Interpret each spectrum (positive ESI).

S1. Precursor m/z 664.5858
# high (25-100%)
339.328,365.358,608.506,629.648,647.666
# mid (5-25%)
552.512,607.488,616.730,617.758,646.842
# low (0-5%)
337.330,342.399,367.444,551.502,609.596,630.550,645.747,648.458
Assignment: Best ion formula, uncertain: C41H78NO5+. This scan alone may not settle the call. Some main peaks are unassigned, so the spectrum may be mixed. It comes off at 3756 s.

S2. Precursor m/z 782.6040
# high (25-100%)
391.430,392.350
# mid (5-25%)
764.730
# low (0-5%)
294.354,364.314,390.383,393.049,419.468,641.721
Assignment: A weak lead: PE 40:2, C45H86NO8P, [M+H-H2O]+. This scan alone may not settle the call. It comes off at 3758 s.
Annotated peaks: 391.430 = C28H55+; 392.350 = C25H46NO2+

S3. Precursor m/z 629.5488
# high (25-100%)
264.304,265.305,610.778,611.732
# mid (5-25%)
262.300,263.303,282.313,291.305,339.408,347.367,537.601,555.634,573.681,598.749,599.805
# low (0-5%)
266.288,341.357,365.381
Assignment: Reads as inorganic or metal-containing ion. This scan alone may not settle the call. It comes off at 3759 s.

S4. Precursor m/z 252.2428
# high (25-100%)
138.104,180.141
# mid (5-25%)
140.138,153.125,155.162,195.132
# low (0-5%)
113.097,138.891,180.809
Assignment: Best ion formula, uncertain: C15H30N3+. This scan alone may not settle the call. Some main peaks are unassigned, so the spectrum may be mixed. It comes off at 3765 s.

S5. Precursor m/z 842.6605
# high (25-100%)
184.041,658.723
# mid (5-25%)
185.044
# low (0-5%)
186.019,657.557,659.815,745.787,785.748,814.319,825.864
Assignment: Best ion formula, uncertain: C48H93NO8P+. This scan alone may not settle the call. It comes off at 3768 s.

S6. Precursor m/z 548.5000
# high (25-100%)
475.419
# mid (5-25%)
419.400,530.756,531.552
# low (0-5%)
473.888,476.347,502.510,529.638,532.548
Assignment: Best ion formula, uncertain: C35H66NO3+. This scan alone may not settle the call. It comes off at 3768 s.

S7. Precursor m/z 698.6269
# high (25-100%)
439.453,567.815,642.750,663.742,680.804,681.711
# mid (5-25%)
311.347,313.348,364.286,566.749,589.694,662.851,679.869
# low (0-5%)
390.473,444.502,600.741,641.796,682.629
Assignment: Best ion formula, uncertain: C42H84NO6+. Some main peaks are unassigned, so the spectrum may be mixed. It comes off at 3769 s.

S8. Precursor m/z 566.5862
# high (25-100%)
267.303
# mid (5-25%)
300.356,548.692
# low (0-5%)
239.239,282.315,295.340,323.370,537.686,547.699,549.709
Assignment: Ranked ion formulas (unconfirmed): C37H76NO2+ (score 0.63, explains 43%). The first would be C37H75NO2 as [M+H]+. It comes off at 3770 s.

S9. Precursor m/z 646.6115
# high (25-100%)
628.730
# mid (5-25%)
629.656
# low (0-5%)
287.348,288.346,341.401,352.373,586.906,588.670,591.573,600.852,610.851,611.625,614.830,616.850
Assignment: Best ion formula, uncertain: C42H80NO3+. This scan alone may not settle the call. Some main peaks are unassigned, so the spectrum may be mixed. It comes off at 3771 s.

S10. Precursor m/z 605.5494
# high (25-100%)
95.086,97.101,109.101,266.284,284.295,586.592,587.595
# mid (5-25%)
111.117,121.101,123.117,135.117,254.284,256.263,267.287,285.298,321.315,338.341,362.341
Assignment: Ion formula C39H73O4+; adduct and structure open. This scan alone may not settle the call. It comes off at 3783 s.

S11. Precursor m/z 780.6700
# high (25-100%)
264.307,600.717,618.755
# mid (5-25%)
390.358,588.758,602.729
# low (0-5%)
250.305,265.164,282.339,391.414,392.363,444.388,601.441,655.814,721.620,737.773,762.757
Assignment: Ion formula C47H90NO7+; adduct and structure open. This scan alone may not settle the call. Some main peaks are unassigned, so the spectrum may be mixed. It comes off at 3786 s.

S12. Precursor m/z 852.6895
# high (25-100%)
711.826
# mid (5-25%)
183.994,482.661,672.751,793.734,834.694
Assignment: Best ion formula, uncertain: C50H95NO7P+. This scan alone may not settle the call. It comes off at 3786 s.

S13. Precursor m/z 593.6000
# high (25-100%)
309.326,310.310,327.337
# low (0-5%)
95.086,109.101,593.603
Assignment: [M+H]+ of C38H76N2O2; probably CCCCCCCCCCCCCCCCCC(=O)NCCNC(=O)CCCCCCCCCCCCCCCCC or a near isomer. Likely class: Fatty Acyls. It comes off at 3792 s.
Possible structures for C38H76N2O2 [M+H]+ (probability): CCCCCCCCCCCCCCCCCC(=O)NCCNC(=O)CCCCCCCCCCCCCCCCC (0.75); not listed (0.25)
Annotated peaks: 309.326 = C20H41N2+; 310.310 = C20H40NO+; 327.337 = C20H43N2O+; 593.603 = precursor

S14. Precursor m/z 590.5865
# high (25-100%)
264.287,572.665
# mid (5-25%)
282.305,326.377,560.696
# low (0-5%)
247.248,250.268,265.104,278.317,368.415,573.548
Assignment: Best ion formula, uncertain: C39H76NO2+. This scan alone may not settle the call. Some main peaks are unassigned, so the spectrum may be mixed. It comes off at 3799 s.

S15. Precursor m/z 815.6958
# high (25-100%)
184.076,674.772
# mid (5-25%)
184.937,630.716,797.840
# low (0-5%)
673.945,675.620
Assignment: Likely formula C47H95N2O6P ([M+H]+, ion C47H96N2O6P+). It comes off at 3801 s.
Annotated peaks: 184.076 = C12H10NO+

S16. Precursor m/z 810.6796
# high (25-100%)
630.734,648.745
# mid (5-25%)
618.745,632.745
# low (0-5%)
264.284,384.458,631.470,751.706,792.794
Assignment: Ion formula C48H92NO8+; adduct and structure open. This scan alone may not settle the call. Some main peaks are unassigned, so the spectrum may be mixed. It comes off at 3801 s.

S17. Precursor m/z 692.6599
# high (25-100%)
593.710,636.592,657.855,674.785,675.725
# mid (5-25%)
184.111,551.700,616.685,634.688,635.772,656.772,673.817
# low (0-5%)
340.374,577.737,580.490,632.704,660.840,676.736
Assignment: Reads as inorganic or metal-containing ion. This scan alone may not settle the call. It comes off at 3802 s.

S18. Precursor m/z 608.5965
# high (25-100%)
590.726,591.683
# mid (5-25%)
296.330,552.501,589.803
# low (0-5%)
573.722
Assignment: Best ion formula, uncertain: C39H78NO3+. It comes off at 3802 s.

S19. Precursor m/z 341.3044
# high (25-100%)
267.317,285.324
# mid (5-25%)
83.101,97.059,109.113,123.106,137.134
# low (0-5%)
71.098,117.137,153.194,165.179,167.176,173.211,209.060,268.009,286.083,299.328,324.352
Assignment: Best ion formula, uncertain: C21H41O3+. This scan alone may not settle the call. Some main peaks are unassigned, so the spectrum may be mixed. It comes off at 3805 s.

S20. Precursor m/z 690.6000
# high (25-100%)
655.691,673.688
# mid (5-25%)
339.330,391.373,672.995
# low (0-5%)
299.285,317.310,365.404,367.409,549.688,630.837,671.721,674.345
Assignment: Best ion formula, uncertain: C43H80NO5+. Some main peaks are unassigned, so the spectrum may be mixed. It comes off at 3806 s.

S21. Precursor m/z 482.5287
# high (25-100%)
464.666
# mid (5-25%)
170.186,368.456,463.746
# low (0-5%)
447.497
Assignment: Best ion formula, uncertain: C32H68NO+. This scan alone may not settle the call. It comes off at 3813 s.

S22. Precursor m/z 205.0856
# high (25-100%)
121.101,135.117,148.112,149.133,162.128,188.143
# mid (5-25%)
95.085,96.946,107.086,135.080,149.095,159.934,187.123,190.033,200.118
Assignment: Best ion formula, uncertain: C12H13O3+. The call may need more than this one scan. It comes off at 3814 s.

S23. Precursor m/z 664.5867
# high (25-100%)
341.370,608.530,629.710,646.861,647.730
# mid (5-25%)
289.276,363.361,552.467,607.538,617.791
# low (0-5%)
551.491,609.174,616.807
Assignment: Reads as inorganic or metal-containing ion. It comes off at 3816 s.

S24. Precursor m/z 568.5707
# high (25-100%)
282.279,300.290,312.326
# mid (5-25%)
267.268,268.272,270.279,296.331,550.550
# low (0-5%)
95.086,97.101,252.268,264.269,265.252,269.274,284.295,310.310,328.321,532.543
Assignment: Likely the lipid Cer 36:0;O2 (C36H73NO3, [M+H]+). It comes off at 3817 s.
Annotated peaks: 252.268 = C17H34N+; 267.268 = C18H35O+; 282.279 = C18H36NO+; 296.331 = C20H42N+; 300.290 = C18H38NO2+; 312.326 = C20H42NO+

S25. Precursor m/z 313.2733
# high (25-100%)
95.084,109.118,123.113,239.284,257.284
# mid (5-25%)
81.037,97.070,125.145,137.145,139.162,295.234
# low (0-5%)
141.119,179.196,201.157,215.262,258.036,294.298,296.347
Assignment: Ion formula C19H37O3+; adduct and structure open. Some main peaks are unassigned, so the spectrum may be mixed. It comes off at 3819 s.

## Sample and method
Species: Homo sapiens
MS platform: LTQ Orbitrap Velos
Study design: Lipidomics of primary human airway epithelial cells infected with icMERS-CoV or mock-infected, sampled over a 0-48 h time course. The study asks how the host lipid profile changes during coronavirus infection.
Time: 0 h
Method: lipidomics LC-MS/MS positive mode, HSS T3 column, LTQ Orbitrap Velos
Material: primary human airway epithelial cells
Treatment: icMERS-CoV infection
Title: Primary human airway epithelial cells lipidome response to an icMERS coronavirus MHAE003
